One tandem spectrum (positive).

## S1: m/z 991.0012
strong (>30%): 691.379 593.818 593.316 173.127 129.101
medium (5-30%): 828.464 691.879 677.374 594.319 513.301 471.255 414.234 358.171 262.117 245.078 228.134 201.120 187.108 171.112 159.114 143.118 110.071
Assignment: Fragments with one fitting formula: 143.118 C7H15N2O+. No formula scored well. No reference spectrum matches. RT = 5.4 min

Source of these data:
Organism: Homo sapiens
Mass spectrometer: maXis
Method: aqueous extract, maXis
Material: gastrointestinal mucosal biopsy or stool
Title: Human dataset
Keywords: Human, Gastrointestinal tract
